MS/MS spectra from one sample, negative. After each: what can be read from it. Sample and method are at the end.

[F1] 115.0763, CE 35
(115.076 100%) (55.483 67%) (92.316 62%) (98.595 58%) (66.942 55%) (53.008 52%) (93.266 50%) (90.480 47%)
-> Ion formula C6H11O2-; adduct and structure open. A better scan would help confirm this. Some main peaks are unassigned, so the spectrum may be mixed. The spectrum may be mixed. Eluted at 1238 s.

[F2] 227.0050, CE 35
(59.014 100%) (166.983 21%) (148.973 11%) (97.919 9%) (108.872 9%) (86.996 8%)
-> No annotation. The spectrum may be mixed. Eluted at 1238 s.

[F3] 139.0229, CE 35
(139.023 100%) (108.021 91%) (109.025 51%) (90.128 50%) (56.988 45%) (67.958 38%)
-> Ion formula C6H4NO3-; adduct and structure open. What was isolated is the M+1 isotope of that ion. Eluted at 1238 s.

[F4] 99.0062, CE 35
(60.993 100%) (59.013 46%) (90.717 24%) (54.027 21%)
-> Probably not a sample metabolite as such: salt cluster ion, C2H4O3Na-. A better scan would help confirm this. (p = 0.95) The spectrum may be mixed. Eluted at 1238 s.

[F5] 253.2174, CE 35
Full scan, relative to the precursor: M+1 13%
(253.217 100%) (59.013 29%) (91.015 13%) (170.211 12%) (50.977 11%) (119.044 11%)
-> Best ion formula, uncertain: C16H29O2-. Eluted at 1239 s.

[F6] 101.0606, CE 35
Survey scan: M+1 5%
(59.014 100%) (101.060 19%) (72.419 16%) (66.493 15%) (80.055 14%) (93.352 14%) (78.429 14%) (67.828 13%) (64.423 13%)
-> Ion formula C5H9O2-; adduct and structure open. A better scan would help confirm this. Eluted at 1239 s.

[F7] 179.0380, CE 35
(59.014 100%)(C2H3O2- (C4H8O2S lost)) (173.543 14%) (84.159 4%) (84.064 4%) (95.437 4%) (62.383 4%) (83.370 3%) (54.270 3%) (52.805 3%) (113.641 3%) (135.385 3%) (55.503 3%)
-> Ion C6H11O4S-, likely [M-H]- of C6H12O4S; structure open. A better scan would help confirm this. (p = 0.79). Eluted at 1240 s.

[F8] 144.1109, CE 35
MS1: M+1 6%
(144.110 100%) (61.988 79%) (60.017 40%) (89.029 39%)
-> Best ion formula, uncertain: C8H15O2-. What was isolated is the M+1 isotope of that ion. Eluted at 1241 s.

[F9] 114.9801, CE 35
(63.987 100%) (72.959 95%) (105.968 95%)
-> Best ion formula, uncertain: CH4ClO4-. This ion alone may not settle the call. Some main peaks are unassigned, so the spectrum may be mixed. The spectrum may be mixed. Eluted at 1241 s.

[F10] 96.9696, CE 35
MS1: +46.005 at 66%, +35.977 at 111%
(60.993 100%)(CHO3- (HCl lost)) (88.576 10%) (50.615 8%) (76.372 8%)
-> Ion CH2ClO3-, likely [M-H]- of CH3ClO3; structure open. A better scan would help confirm this. (p = 0.82). Eluted at 1243 s.
Chance of each structure: chloromethanetriol, OC(O)(O)Cl as [M-H]-: 28% | Carbonic acid, O=C(O)O as [M+Cl]-: 11% | none of these: 61%

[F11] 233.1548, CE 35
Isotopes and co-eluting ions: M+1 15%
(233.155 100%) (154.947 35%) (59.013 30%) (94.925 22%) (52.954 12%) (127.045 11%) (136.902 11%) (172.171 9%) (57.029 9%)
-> Best ion formula, uncertain: C15H21O2-. A better scan would help confirm this. Eluted at 1245 s.

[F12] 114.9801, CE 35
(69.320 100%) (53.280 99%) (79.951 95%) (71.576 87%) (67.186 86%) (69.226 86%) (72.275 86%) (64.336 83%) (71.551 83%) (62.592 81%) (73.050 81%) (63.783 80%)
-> Best ion formula, uncertain: CH4ClO4-. This ion alone may not settle the call. Some main peaks are unassigned, so the spectrum may be mixed. The spectrum may be mixed. Eluted at 1246 s.

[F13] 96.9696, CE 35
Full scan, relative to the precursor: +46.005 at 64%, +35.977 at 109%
(60.993 100%)(CHO3- (HCl lost)) (87.542 7%) (51.245 7%)
-> Best ion formula, uncertain: CH2ClO3-. A better scan would help confirm this. (p = 0.88). Eluted at 1248 s.
Chance of each structure: Carbonic acid, O=C(O)O as [M+Cl]-: 20% | chloromethanetriol, OC(O)(O)Cl as [M-H]-: 9% | none of these: 71%

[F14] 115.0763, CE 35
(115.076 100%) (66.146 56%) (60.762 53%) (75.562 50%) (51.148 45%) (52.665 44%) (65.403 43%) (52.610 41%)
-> Best ion formula, uncertain: C6H11O2-. A better scan would help confirm this. Some main peaks are unassigned, so the spectrum may be mixed. The spectrum may be mixed. Eluted at 1248 s.

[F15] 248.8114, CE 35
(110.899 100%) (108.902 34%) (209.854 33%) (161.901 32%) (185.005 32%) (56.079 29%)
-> Reads as inorganic or metal-containing ion. (p = 0.65). Eluted at 1249 s.

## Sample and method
Organism: Vibrio cholerae
MS platform: Thermo Fusion Orbitrap
Study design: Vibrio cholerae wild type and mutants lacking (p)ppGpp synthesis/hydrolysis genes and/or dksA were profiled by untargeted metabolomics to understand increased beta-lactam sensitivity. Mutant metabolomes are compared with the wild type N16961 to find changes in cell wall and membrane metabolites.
Run details: material: bacterial cells; strain: N16961 background; method: hilic neg; factor: mutanat; sample source: Bacterial origin
Dataset: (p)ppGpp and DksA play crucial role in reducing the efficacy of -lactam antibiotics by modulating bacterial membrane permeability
